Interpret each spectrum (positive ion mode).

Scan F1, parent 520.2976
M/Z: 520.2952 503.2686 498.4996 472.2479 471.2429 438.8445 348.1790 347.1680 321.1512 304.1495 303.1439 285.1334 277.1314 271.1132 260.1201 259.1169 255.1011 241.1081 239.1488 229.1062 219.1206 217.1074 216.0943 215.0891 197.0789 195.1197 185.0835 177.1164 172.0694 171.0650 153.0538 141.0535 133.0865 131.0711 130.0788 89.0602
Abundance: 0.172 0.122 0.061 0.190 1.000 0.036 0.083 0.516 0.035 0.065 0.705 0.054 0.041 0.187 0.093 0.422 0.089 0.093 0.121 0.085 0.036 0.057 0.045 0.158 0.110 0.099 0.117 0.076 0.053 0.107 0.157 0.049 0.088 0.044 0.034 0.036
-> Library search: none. No formula scored well. Losses from the precursor: NH3 to 503.2686. RT = 142 s

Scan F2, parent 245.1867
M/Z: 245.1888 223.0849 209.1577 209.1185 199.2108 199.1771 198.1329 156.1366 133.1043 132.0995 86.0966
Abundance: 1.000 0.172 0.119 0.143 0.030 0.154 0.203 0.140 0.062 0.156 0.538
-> C12H25N2O3+; most likely C12H24N2O3 as [M+H]+. No structure assigned. RT = 143 s

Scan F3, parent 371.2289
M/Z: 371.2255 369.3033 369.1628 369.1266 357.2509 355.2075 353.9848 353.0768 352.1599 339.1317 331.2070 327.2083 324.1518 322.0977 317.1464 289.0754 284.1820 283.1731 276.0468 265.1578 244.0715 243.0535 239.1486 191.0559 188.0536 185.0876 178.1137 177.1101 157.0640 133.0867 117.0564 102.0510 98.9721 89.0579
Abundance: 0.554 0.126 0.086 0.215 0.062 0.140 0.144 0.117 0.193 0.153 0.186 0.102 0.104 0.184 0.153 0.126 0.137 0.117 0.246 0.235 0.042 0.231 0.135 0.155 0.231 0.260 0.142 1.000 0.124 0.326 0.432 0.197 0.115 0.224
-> Best ion formula, uncertain: C16H35O9+. This scan alone may not settle the call. Much of the strong signal is not assigned to this ion. RT = 150 s

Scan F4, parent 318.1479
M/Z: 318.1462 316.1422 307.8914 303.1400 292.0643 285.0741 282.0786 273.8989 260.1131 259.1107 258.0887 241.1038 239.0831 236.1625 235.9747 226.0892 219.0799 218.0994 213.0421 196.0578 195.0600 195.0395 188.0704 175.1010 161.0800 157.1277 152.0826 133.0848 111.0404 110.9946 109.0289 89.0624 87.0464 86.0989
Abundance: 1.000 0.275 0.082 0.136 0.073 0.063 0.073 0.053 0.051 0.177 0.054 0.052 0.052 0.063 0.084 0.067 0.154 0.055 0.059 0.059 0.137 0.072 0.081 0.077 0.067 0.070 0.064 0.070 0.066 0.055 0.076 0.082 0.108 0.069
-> Best ion formula, uncertain: C13H24N3O4S+. This spectrum alone may not be enough to confirm it. RT = 158 s

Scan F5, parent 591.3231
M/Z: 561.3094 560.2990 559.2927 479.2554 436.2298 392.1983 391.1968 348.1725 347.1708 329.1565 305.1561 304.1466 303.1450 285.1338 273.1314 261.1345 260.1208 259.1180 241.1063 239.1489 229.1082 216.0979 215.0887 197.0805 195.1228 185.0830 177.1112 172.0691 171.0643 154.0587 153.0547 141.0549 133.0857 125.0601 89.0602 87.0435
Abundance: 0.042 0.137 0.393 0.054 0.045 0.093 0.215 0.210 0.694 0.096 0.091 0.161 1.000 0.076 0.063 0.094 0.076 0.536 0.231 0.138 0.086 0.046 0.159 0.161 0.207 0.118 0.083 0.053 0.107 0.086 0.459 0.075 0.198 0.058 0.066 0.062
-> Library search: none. No formula scored well. Losses from the precursor: CH4O to 559.2927. Fragments with one fitting formula: 89.0602 C4H9O2+, 87.0435 C4H7O2+. RT = 159 s

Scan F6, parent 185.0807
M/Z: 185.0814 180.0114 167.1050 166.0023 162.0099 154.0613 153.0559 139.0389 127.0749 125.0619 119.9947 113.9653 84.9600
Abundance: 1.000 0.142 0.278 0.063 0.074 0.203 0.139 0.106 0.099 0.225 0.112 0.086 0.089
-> Composition C9H13O4+; not identified further. RT = 160 s

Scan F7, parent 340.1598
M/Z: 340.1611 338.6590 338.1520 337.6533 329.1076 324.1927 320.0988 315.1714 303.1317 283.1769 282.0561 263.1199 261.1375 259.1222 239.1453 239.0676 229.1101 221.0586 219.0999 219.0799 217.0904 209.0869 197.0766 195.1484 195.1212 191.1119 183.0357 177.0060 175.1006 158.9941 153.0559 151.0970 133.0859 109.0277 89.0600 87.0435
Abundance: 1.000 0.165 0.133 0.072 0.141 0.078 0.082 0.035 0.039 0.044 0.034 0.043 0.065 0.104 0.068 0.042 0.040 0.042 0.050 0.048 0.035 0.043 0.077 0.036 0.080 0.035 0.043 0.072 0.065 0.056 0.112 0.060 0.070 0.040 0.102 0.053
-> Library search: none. No formula scored well. Fragments with one fitting formula: 89.0600 C4H9O2+, 87.0435 C4H7O2+. Often a marker: 89.0600 (polyethylene glycol unit); isomers are possible. RT = 164 s

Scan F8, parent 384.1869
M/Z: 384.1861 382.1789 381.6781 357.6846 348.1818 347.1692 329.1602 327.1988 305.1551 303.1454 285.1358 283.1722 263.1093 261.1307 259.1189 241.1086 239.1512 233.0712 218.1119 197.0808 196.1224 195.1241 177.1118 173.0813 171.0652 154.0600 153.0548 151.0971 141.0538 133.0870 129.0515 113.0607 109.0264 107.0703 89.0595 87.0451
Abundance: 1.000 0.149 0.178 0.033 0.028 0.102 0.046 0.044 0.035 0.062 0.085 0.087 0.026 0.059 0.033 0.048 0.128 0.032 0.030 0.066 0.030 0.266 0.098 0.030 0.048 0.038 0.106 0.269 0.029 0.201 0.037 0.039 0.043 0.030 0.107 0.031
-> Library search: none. No formula scored well. Fragments with one fitting formula: 89.0595 C4H9O2+, 87.0451 C4H7O2+. Often a marker: 89.0595 (polyethylene glycol unit); isomers are possible. RT = 174 s

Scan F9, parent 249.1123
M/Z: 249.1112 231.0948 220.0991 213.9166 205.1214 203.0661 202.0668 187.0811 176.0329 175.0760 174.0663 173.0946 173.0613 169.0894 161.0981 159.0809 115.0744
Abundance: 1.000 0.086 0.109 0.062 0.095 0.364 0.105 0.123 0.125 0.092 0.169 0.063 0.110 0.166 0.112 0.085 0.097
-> Composition C14H17O4+; not identified further. This scan alone may not settle the call. RT = 175 s

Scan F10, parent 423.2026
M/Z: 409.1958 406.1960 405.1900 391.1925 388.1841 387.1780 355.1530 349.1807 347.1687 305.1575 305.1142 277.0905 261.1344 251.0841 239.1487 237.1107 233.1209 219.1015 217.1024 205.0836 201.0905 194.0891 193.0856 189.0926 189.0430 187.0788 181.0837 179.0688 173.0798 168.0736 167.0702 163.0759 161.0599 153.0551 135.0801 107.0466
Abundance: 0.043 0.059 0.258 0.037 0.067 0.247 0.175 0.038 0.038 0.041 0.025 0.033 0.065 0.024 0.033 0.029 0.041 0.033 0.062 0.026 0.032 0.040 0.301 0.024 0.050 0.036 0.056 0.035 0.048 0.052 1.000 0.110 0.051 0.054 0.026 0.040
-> Tentatively 5,5'-Dimethoxysecoisolariciresinol, COc1cc(CC(CO)C(CO)Cc2cc(OC)c(O)c(OC)c2)cc(OC)c1O (C22H30O8, [M+H]+). Estimated probability 0.56. RT = 182 s.
Structure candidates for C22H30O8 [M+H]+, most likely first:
- 5,5'-Dimethoxysecoisolariciresinol, COc1cc(CC(CO)C(CO)Cc2cc(OC)c(O)c(OC)c2)cc(OC)c1O (56%)
- other (44%)
Peak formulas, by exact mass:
- 153.0551 C8H9O3+
- 161.0599 C10H9O2+
- 163.0759 C10H11O2+
- 167.0702 C9H11O3+
- 173.0798 C8H13O4+
- 193.0856 C11H13O3+
- 217.1024 C17H13+
- 261.1344 C12H21O6+
- 355.1530 C21H23O5+
- 387.1780 C22H27O6+
- 405.1900 C22H29O7+

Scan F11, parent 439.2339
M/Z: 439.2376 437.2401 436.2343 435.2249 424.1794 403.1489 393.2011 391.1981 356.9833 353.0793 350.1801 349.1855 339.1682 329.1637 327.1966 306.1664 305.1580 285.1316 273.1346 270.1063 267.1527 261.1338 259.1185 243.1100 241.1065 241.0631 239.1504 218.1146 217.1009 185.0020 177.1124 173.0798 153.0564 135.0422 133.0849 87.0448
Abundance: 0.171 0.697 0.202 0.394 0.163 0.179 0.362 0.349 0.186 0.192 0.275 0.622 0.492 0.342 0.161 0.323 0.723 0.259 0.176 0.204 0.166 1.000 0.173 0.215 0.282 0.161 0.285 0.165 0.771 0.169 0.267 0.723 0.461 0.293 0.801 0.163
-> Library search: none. Ranked ion formulas (unconfirmed): C24H31N4O4+ 0.09. Fragments with one fitting formula: 87.0448 C4H7O2+. RT = 183 s

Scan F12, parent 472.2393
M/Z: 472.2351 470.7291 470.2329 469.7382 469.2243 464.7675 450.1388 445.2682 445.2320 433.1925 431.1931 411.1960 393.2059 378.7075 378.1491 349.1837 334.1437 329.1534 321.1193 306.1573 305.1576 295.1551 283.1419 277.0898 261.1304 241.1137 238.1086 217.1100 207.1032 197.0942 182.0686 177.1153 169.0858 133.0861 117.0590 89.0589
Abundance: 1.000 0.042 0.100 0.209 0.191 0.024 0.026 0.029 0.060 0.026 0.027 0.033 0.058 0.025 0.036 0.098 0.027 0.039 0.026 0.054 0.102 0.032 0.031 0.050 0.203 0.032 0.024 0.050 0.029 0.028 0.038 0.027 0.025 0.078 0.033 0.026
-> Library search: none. No formula scored well. Losses from the precursor: HCN to 445.2320. Fragments with one fitting formula: 89.0589 C4H9O2+. RT = 186 s

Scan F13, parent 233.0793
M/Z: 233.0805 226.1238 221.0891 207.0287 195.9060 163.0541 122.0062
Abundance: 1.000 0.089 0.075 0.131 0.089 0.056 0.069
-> Composition C11H14NaO4+; not identified further. Another ion of the same compound would help confirm this. RT = 194 s

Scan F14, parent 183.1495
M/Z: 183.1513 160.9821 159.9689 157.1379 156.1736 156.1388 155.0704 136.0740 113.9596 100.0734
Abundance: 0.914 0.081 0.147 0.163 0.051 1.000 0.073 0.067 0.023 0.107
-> C10H19N2O+; most likely C10H18N2O as [M+H]+. No structure assigned. This scan alone may not settle the call. Estimated probability 0.89. RT = 195 s.
Peak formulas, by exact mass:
- 156.1388 C9H18NO+
- 183.1513 C10H19N2O+ (precursor)

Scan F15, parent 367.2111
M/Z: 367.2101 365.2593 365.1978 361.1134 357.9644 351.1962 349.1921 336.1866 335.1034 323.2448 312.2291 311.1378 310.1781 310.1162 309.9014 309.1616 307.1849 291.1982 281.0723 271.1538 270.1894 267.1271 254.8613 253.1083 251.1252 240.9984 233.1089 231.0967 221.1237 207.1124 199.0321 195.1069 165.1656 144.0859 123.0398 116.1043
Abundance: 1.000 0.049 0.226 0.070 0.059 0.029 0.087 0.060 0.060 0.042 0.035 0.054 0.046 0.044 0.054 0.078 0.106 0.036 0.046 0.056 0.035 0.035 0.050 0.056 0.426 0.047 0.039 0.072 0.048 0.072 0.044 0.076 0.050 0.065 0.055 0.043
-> Best ion formula, uncertain: C18H32NaO6+. Another ion of the same compound would help confirm this. RT = 200 s

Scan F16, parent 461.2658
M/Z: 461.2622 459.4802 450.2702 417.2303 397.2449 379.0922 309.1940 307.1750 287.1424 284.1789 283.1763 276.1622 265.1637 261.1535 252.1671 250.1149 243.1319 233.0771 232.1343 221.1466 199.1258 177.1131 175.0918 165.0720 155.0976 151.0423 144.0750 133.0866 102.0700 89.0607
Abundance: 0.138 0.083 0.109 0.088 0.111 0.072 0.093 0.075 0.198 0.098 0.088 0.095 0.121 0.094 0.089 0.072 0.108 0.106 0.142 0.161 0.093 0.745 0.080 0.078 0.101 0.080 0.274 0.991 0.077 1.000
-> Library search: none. No formula scored well. Fragments with one fitting formula: 144.0750 C5H10N3O2+, 89.0607 C4H9O2+. Often a marker: 89.0607 (polyethylene glycol unit); isomers are possible. RT = 201 s

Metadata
Organism or sample type: Homo sapiens
Mass spectrometer: maXis
Study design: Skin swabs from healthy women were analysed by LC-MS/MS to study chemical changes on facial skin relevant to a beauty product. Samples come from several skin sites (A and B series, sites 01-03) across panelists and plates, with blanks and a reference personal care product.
Run details: method: C18 reverse phase, ESI positive, maXis; material: facial skin swab; clinical group: healthy; extract: ethanol-water 1:1
Study: Shiseido skin samples
Keywords: skin, beauty products
